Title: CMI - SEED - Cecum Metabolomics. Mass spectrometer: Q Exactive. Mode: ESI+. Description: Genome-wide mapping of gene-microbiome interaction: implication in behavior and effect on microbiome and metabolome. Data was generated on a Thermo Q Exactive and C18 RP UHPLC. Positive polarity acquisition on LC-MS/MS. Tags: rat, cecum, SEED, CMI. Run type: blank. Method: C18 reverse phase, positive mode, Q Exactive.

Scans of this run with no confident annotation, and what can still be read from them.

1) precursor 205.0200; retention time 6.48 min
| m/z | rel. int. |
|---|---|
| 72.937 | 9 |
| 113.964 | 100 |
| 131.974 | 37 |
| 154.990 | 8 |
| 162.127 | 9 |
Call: Likely inorganic or metal-containing ion.

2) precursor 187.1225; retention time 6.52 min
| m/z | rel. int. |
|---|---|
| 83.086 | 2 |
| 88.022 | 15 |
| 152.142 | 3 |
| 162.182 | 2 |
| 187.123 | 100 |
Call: Tentative composition C12H15N2+. A better scan would help confirm this.

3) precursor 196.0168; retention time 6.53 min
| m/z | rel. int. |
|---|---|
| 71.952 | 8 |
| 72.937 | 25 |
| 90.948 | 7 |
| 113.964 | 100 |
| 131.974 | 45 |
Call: Likely inorganic or metal-containing ion.

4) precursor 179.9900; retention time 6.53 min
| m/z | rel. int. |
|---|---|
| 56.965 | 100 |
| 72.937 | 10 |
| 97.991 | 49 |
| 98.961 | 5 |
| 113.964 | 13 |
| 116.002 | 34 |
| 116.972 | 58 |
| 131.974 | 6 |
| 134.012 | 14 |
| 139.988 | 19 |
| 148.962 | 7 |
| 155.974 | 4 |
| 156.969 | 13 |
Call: Likely inorganic or metal-containing ion.

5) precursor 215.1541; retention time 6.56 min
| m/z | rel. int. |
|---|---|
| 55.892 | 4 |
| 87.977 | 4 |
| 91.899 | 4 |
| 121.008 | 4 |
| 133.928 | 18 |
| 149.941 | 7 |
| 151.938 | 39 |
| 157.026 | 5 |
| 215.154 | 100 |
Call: Likely inorganic or metal-containing ion.

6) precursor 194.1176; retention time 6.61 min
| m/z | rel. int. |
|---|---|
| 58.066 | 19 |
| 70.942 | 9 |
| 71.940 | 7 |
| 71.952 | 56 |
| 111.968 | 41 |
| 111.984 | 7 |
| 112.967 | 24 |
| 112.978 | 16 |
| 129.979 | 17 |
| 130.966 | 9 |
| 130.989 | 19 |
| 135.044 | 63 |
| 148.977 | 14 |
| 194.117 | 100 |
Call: Ion C11H16NO2+, likely [M]+ of C11H16NO2; structure open. Much of the strong signal is not assigned to this ion.

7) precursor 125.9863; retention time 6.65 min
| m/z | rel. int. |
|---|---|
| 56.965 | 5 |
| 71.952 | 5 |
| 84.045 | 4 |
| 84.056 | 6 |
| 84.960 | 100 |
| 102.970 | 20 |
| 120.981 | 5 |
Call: Likely calcium adduct ion: CaC3H4NO2+.

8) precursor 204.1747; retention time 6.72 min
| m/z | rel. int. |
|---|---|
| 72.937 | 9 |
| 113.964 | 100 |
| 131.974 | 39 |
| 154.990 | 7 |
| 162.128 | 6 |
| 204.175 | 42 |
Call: Tentative composition C14H22N+. This ion alone may not settle the call. Much of the strong signal is not assigned to this ion.

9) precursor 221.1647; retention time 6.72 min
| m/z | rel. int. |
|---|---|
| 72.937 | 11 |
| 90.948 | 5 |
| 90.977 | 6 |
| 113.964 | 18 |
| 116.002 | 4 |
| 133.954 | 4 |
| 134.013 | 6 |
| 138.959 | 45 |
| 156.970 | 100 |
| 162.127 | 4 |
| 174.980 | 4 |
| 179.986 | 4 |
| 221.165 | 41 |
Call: Likely inorganic or metal-containing ion.

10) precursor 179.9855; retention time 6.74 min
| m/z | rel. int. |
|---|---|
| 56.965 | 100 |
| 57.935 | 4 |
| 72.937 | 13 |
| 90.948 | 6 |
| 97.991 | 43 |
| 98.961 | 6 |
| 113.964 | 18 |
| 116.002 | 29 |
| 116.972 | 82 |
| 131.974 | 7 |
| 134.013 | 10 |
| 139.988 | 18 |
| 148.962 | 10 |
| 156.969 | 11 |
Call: Likely inorganic or metal-containing ion.

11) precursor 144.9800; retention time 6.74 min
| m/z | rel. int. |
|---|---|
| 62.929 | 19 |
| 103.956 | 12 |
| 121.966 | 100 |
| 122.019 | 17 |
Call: Likely inorganic or metal-containing ion. A better scan would help confirm this.

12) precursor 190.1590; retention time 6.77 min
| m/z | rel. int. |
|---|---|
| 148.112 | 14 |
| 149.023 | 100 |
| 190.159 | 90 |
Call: Composition C13H20N+; not identified further. A better scan would help confirm this.

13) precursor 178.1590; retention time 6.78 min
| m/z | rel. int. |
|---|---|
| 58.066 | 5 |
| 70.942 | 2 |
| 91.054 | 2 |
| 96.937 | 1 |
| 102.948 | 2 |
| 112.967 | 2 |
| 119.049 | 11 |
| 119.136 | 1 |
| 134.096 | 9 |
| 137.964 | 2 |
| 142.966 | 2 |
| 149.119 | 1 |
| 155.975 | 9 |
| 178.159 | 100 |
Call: Tentative composition C12H20N+.

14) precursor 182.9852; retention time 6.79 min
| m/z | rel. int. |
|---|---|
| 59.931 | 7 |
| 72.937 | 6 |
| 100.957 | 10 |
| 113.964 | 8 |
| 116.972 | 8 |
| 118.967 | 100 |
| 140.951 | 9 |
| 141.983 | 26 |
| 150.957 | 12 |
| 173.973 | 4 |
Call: Likely inorganic or metal-containing ion.

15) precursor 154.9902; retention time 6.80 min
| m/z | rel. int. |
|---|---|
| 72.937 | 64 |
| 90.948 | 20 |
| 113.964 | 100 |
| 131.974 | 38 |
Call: Likely inorganic or metal-containing ion.

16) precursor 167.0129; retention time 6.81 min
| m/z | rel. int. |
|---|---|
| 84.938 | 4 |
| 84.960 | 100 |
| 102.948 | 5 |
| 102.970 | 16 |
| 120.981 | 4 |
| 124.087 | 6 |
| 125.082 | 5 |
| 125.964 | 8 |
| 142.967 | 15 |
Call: Likely inorganic or metal-containing ion.

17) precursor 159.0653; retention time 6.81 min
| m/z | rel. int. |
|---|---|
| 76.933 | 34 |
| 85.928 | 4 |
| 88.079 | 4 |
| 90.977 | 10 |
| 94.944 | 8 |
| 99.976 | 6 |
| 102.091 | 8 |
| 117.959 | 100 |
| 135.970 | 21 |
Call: Likely inorganic or metal-containing ion.

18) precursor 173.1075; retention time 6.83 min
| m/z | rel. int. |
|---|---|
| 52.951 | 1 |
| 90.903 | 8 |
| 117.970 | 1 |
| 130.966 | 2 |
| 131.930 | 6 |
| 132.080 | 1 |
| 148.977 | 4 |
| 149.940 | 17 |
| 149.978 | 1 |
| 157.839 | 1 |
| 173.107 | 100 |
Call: Likely inorganic or metal-containing ion.

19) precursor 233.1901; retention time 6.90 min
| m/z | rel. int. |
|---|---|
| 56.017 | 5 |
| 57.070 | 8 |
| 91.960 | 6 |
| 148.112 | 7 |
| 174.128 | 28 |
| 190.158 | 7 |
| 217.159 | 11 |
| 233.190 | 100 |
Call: Composition C16H25O+; not identified further. A better scan would help confirm this.

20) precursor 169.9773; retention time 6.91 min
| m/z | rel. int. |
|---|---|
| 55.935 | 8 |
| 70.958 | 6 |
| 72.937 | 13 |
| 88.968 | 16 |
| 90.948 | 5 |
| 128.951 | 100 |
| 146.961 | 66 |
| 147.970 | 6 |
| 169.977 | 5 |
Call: Likely inorganic or metal-containing ion.

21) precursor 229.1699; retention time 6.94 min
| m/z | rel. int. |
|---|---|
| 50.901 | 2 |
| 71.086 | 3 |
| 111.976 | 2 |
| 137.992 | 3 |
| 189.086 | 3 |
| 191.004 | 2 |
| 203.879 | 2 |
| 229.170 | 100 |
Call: Tentative composition C15H21N2+. A better scan would help confirm this.

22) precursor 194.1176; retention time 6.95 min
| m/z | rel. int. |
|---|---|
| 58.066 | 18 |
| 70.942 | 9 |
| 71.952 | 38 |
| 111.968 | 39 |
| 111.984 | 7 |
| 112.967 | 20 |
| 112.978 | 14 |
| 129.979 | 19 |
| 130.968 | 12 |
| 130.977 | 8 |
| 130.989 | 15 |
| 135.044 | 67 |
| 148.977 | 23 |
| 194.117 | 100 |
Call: Ion C11H16NO2+, likely [M]+ of C11H16NO2; structure open.

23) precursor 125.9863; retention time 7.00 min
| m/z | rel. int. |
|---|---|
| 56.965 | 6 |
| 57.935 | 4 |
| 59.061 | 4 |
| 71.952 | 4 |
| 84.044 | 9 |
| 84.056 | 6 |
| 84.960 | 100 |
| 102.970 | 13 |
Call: Likely calcium adduct ion: CaC3H4NO2+.

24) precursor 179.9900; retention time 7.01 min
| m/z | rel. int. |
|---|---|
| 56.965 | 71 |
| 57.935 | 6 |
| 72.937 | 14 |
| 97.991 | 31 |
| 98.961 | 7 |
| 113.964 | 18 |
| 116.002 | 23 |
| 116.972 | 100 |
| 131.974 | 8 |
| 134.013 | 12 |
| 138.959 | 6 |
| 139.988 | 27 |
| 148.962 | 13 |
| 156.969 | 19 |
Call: Likely inorganic or metal-containing ion.

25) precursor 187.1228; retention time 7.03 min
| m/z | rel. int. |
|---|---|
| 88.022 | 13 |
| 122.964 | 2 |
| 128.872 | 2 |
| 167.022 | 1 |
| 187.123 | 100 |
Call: Tentative composition C12H15N2+. A better scan would help confirm this.

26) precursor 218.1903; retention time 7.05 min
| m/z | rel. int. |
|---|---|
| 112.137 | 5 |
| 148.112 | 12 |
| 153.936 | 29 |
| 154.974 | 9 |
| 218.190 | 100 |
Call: Tentative composition C15H24N+. A better scan would help confirm this.

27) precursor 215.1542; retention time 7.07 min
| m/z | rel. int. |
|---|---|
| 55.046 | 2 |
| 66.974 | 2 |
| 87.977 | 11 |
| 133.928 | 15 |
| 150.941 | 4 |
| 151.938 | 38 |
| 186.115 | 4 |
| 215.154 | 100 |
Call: Likely inorganic or metal-containing ion.

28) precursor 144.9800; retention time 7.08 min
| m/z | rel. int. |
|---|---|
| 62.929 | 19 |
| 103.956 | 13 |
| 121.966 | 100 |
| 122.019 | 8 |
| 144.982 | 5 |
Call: Likely inorganic or metal-containing ion.

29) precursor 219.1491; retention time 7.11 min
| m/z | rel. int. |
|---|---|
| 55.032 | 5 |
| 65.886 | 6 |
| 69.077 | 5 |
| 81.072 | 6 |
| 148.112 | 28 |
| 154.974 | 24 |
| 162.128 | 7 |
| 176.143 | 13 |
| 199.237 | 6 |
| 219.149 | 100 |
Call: Composition C13H19N2O+; not identified further. A better scan would help confirm this.
